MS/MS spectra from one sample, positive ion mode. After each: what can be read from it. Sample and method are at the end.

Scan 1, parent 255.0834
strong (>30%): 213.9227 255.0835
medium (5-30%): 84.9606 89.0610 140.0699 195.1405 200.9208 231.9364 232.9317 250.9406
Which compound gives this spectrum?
Best ion formula, uncertain: C10H16NaO6+. This ion alone may not settle the call. Some main peaks are unassigned, so the spectrum may be mixed. RT 0.2 min.

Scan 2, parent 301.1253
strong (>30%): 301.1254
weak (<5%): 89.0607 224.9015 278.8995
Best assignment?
Best ion formula, uncertain: C12H22NaO7+. This scan alone may not settle the call. RT 0.2 min.

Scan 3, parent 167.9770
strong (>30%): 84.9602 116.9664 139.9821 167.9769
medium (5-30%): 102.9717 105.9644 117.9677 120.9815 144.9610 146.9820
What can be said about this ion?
Likely inorganic or metal-containing ion. RT 0.2 min.

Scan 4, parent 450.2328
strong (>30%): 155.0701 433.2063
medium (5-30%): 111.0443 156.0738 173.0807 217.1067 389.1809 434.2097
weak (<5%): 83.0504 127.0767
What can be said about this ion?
Likely 1,4,7,14,17,20-hexaoxacyclohexacosane-8,13,21,26-tetrone, O=C1CCCCC(=O)OCCOCCOC(=O)CCCCC(=O)OCCOCCO1 (C20H32O10, [M+NH4]+). Class: Carboxylic acids and derivatives. RT 0.3 min.
Possible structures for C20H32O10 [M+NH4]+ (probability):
0.74 1,4,7,14,17,20-hexaoxacyclohexacosane-8,13,21,26-tetrone, O=C1CCCCC(=O)OCCOCCOC(=O)CCCCC(=O)OCCOCCO1
0.26 not listed
Fragment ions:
111.0443: C6H7O2+
173.0807: C8H13O4+
217.1067: C10H17O5+
389.1809: C18H29O9+ loss of C2H7NO
433.2063: C20H33O10+ loss of NH3

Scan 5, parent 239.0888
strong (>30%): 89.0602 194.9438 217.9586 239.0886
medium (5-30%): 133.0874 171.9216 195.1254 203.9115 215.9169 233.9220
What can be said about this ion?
Best ion formula, uncertain: C10H16NaO5+. This ion alone may not settle the call. Some main peaks are unassigned, so the spectrum may be mixed. RT 0.3 min.

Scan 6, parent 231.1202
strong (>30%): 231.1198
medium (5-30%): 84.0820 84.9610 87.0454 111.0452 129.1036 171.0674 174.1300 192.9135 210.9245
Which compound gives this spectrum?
Unknown. RT 0.3 min.

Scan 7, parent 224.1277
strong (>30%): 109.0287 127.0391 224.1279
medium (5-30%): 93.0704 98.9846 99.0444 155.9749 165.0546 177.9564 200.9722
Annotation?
Best ion formula, uncertain: C12H18NO3+. RT 0.3 min.
Fragment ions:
93.0704: C7H9+
99.0444: C5H7O2+
109.0287: C6H5O2+
127.0391: C6H7O3+ loss of C6H11N
165.0546: C9H9O3+ loss of C3H9N
224.1279: precursor

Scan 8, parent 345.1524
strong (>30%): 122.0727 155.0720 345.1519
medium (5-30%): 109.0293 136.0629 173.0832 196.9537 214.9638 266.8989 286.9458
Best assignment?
By mass alone: 109.0293 C6H5O2+. RT 0.3 min.

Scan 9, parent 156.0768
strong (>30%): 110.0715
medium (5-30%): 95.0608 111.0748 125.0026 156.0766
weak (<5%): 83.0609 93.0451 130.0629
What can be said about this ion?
Likely histidine, NC(Cc1c[nH]cn1)C(=O)O (C6H9N3O2, [M+H]+). RT 0.3 min.
Possible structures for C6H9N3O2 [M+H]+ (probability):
0.78 histidine, NC(Cc1c[nH]cn1)C(=O)O
0.22 not listed
Fragment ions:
95.0608: C5H7N2+ loss of CH3NO2
110.0715: C5H8N3+ histidine immonium
156.0766: precursor

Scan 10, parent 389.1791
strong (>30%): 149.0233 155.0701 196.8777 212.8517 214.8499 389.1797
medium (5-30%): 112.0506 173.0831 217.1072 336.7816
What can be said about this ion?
Best ion formula, uncertain: C18H29O9+. This scan alone may not settle the call. Some main peaks are unassigned, so the spectrum may be mixed. RT 0.3 min.

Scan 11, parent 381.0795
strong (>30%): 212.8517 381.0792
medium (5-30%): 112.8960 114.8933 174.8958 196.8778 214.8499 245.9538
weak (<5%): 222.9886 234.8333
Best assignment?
Likely inorganic or metal-containing ion. RT 0.3 min.

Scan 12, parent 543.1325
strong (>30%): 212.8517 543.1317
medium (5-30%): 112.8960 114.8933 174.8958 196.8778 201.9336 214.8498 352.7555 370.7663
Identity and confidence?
Unknown. RT 0.3 min.

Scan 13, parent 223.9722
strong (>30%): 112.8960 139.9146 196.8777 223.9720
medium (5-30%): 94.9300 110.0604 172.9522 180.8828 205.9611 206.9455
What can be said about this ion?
Likely inorganic or metal-containing ion. RT 0.4 min.

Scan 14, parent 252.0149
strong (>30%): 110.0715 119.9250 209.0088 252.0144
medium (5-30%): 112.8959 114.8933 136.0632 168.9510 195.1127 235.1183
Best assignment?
Precursor loses HNCO to 209.0088. RT 0.4 min.

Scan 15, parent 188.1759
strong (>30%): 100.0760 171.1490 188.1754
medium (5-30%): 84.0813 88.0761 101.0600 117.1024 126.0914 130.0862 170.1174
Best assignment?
Tentatively N1-Acetylspermidine, CC(=O)NCCCNCCCCN or a related isomer (C9H21N3O, [M+H]+). RT 0.4 min.
Possible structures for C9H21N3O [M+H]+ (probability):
0.18 N1-Acetylspermidine, CC(=O)NCCCNCCCCN
0.82 not listed
Fragment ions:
84.0813: C5H10N+
88.0761: C4H10NO+
100.0760: C5H10NO+ loss of C4H12N2
117.1024: C5H13N2O+ loss of C4H9N
171.1490: C9H19N2O+ loss of NH3
188.1754: precursor

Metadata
Source: Homo sapiens
Instrument: Q Exactive
Preparation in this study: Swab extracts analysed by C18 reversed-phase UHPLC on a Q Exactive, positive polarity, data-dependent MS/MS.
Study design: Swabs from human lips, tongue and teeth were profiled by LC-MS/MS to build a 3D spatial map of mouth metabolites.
Material: mouth swab
Method: C18 RP-UHPLC, Q Exactive, positive mode
Data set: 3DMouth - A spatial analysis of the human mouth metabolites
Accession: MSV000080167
